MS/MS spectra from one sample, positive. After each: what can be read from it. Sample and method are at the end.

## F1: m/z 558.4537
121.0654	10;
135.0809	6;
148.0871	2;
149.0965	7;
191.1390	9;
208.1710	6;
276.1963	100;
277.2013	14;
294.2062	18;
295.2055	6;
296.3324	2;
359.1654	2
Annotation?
By mass alone: 149.0965 C10H13O+, 135.0809 C9H11O+. tR 520 s.

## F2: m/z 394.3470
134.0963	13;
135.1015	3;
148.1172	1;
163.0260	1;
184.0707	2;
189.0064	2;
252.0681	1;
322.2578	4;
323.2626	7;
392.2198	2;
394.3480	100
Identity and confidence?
The ion is C28H44N+. A better scan would help confirm this. tR 523 s.

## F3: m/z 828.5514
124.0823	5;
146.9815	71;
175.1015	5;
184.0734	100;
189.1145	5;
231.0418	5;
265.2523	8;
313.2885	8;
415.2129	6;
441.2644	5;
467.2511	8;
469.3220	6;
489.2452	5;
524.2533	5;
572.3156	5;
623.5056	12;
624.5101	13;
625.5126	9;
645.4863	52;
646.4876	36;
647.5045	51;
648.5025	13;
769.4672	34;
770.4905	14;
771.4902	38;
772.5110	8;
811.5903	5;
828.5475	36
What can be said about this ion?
Best ion formula, uncertain: C46H80NNaO8P+. tR 526 s.
Peaks: 828.5475: C46H80NNaO8P+ (precursor); 647.5045: C43H67O4+; 441.2644: C27H37O5+; 313.2885: C23H37+; 265.2523: C18H33O+; 146.9815: C2H5NaO4P+

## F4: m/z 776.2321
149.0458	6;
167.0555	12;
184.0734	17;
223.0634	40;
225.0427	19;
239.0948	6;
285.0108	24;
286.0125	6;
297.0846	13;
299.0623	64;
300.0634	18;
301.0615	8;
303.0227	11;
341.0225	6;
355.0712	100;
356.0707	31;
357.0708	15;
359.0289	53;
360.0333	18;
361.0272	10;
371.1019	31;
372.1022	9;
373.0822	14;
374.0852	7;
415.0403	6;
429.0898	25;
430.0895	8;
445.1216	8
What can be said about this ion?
Reads as siloxane background ion. tR 533 s.

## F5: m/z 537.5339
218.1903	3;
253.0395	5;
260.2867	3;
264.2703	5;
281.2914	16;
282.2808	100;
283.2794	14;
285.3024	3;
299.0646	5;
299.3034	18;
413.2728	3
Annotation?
Best ion formula, uncertain: C34H69N2O2+. A better scan would help confirm this. tR 537 s.

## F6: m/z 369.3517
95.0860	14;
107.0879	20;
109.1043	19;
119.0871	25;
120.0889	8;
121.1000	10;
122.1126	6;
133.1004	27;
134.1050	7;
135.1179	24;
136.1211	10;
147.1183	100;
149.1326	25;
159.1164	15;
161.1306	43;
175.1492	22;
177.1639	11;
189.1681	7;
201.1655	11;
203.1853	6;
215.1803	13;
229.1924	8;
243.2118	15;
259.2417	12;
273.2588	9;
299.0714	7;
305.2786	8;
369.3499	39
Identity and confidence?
The ion is C27H45+. A better scan would help confirm this. tR 550 s.

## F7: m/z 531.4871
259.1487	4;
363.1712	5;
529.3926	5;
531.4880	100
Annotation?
The ion is C32H64N2NaO2+. Another ion of the same compound would help confirm this. tR 554 s.

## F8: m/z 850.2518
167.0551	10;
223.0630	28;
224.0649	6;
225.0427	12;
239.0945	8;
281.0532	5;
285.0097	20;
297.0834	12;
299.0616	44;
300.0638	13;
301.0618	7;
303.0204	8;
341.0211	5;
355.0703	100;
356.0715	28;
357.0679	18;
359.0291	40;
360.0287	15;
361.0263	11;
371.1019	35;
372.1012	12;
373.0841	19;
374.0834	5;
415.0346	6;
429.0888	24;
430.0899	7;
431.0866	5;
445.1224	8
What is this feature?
Reads as siloxane background ion. tR 555 s.

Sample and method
Study organism: Chordata
MS platform: maXis
Material: feces (bile acid extract)
Extract: methanol (100%)
Animal group: birds
Health: no disease reported
Method: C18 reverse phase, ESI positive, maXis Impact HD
Title: TEST Bile Acids
Keywords: Bile Acids
